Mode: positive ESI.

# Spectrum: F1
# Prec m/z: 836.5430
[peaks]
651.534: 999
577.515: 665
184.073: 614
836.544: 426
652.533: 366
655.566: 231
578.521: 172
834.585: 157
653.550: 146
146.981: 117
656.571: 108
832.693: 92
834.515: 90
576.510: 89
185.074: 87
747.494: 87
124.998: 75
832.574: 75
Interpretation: Likely the lipid PS 40:6 (C46H78NO10P, [M+H]+). This scan alone may not settle the call. Estimated probability 0.79. It comes off at 8.7 min.
Peak formulas, by exact mass: 184.073: C5H15NO4P+; 577.515: C37H69O4+; 653.550: C43H73O4+; 655.566: C43H75O4+; 747.494: C43H72O8P+ loss of C3H7NO2; 836.544: precursor

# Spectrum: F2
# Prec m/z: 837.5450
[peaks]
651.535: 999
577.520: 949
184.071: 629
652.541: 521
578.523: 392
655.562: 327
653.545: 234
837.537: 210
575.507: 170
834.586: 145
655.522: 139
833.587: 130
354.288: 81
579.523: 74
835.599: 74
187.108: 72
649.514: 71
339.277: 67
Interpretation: Lipid PS 40:6 (C46H78NO10P, [M+H]+); chains and positions are not fixed. What was isolated is the M+1 isotope of that ion. Estimated probability 0.91. It comes off at 8.6 min.

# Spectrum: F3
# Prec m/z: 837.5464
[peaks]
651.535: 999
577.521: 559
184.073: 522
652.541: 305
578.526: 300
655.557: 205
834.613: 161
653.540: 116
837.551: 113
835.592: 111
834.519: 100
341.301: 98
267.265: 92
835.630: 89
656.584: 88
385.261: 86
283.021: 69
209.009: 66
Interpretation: The ion is C46H79NO10P+. What was isolated is the M+1 isotope of that ion. It comes off at 8.6 min.

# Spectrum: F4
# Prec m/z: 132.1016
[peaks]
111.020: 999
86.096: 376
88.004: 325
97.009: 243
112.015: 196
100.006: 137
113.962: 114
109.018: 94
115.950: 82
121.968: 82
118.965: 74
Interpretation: C6H14NO2+; most likely C6H13NO2 as [M+H]+. No structure assigned. Some main peaks are unassigned, so the spectrum may be mixed. It comes off at 9.3 min.

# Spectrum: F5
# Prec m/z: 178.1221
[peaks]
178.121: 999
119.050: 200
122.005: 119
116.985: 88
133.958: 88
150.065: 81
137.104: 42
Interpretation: Tentative composition C11H16NO+. It comes off at 8.9 min.

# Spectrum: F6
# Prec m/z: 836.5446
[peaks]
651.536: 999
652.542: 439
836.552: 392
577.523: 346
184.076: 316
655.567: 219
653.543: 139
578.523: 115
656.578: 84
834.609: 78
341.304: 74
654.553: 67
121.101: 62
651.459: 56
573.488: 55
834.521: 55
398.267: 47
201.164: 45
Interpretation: The ion is C46H79NO10P+. Class: Glycerophospholipids. Estimated probability 0.98. It comes off at 9.2 min.
Peak formulas, by exact mass: 121.101: C9H13+; 184.076: C12H10NO+; 201.164: C15H21+; 341.304: C21H41O3+; 573.488: C37H65O4+; 577.523: C40H67NO+•; 655.567: C43H75O4+

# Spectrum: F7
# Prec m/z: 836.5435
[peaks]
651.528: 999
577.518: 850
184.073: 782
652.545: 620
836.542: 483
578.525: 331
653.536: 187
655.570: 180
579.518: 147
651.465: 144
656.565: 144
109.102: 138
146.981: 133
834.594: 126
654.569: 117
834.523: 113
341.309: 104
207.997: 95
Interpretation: Tentative composition C46H79NO10P+. Class: Glycerophospholipids. This scan alone may not settle the call. Estimated probability 0.82. It comes off at 8.6 min.
Peak formulas, by exact mass: 109.102: C8H13+; 184.073: C5H15NO4P+; 577.518: C37H69O4+; 836.542: precursor

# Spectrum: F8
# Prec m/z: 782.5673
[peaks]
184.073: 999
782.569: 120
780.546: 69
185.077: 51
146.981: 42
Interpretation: Tentative composition C44H81NO8P+. Class: Glycerophospholipids. Estimated probability 0.70. It comes off at 9.3 min.
Peak formulas, by exact mass: 184.073: C5H15NO4P+; 782.569: precursor

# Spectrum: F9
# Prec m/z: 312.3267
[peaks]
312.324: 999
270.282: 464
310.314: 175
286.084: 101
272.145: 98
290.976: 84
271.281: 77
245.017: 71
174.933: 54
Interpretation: Tentative composition C20H42NO+. This scan alone may not settle the call. It comes off at 9.2 min.

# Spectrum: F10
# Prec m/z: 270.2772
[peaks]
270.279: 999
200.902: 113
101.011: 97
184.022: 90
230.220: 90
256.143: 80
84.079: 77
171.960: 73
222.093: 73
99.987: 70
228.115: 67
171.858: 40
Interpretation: Tentative composition C17H36NO+. This scan alone may not settle the call. It comes off at 8.7 min.

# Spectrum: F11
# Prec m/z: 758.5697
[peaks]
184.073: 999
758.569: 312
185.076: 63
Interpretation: A weak lead: PC 34:2, C42H80NO8P, [M+H]+. Estimated probability 0.54. It comes off at 9.2 min.
Peak formulas, by exact mass: 184.073: C5H15NO4P+; 758.569: precursor

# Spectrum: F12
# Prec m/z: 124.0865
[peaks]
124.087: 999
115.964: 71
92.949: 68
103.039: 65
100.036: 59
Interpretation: Tentative composition C6H10N3+. It comes off at 8.9 min.

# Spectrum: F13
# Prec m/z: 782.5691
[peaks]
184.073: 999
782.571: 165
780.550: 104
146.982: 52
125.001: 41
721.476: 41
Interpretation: Tentative composition C44H81NO8P+. Class: Glycerophospholipids. Estimated probability 0.70. It comes off at 9.0 min.
Peak formulas, by exact mass: 184.073: C5H15NO4P+; 782.571: precursor

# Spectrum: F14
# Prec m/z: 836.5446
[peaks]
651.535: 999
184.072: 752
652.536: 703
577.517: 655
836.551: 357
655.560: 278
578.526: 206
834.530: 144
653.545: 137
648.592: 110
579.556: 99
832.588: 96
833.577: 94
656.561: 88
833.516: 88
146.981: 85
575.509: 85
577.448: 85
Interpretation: The ion is C46H79NO10P+. It comes off at 8.7 min.

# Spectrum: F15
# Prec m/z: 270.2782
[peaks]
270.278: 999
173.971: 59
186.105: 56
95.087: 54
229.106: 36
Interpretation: Tentative composition C17H36NO+. This scan alone may not settle the call. It comes off at 8.6 min.

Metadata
Acquired on: maXis
Run details: run type: pooled QC
Project: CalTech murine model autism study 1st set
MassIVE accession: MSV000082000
